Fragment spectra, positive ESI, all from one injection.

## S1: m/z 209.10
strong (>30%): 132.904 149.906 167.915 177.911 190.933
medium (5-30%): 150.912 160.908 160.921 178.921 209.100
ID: Likely inorganic or metal-containing ion. Confidence 0.80. tR 5.0 min.

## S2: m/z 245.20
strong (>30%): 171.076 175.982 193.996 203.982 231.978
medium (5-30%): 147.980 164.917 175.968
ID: Likely inorganic or metal-containing ion. A better scan would help confirm this. Confidence 0.78. tR 5.0 min.

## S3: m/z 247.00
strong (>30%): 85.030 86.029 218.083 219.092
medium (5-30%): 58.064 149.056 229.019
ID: Likely inorganic or metal-containing ion. A better scan would help confirm this. Confidence 0.78. tR 5.0 min.

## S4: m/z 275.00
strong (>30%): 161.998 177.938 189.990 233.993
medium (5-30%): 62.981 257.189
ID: Likely inorganic or metal-containing ion. A better scan would help confirm this. Confidence 0.78. tR 5.0 min.

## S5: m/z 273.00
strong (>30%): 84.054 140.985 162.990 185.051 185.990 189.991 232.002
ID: Likely inorganic or metal-containing ion. A better scan would help confirm this. Confidence 0.78. tR 5.0 min.

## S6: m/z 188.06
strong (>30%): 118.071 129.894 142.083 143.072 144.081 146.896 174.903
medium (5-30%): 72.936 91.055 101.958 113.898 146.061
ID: Likely inorganic or metal-containing ion. A better scan would help confirm this. Confidence 0.78. tR 5.0 min.

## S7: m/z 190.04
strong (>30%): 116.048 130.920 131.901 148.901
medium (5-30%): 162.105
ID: Likely inorganic or metal-containing ion. A better scan would help confirm this. Confidence 0.78. tR 5.0 min.

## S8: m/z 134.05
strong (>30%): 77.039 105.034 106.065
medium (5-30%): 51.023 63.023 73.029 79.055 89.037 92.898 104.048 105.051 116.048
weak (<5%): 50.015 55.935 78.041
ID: Likely inorganic or metal-containing ion. A better scan would help confirm this. Confidence 0.78. tR 5.0 min.

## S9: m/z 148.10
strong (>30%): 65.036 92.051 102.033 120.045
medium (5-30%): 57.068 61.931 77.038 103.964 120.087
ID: Likely inorganic or metal-containing ion. A better scan would help confirm this. Confidence 0.78. tR 5.0 min.

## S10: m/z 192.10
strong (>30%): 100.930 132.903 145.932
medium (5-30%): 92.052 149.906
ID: Likely inorganic or metal-containing ion. A better scan would help confirm this. Confidence 0.78. tR 5.0 min.

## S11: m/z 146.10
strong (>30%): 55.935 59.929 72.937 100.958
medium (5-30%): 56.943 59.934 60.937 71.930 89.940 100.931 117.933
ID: Likely inorganic or metal-containing ion. Confidence 0.80. tR 5.0 min.

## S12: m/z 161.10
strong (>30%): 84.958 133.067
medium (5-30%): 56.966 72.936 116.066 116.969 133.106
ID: Likely inorganic or metal-containing ion. A better scan would help confirm this. Confidence 0.78. tR 5.0 min.

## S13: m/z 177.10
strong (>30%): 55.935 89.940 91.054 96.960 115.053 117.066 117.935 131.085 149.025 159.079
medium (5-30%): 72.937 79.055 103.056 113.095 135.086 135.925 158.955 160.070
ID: Fragments with one fitting formula: 117.066 C4H9N2O2+. tR 5.0 min.

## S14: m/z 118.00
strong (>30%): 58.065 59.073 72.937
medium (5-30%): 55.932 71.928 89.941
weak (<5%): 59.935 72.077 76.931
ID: Likely inorganic or metal-containing ion. Confidence 0.80. tR 5.0 min.

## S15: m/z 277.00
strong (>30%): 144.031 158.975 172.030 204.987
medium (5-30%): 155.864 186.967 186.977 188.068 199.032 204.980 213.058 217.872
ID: Likely inorganic or metal-containing ion. A better scan would help confirm this. Confidence 0.78. tR 5.0 min.

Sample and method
Organism: Mus musculus
Mass spectrometer: ABI Sciex 5600 TripleTOF
Treatment: none (chow diet)
Material: serum
Genotype: Ahr heterozygous (Ahr+/-)
This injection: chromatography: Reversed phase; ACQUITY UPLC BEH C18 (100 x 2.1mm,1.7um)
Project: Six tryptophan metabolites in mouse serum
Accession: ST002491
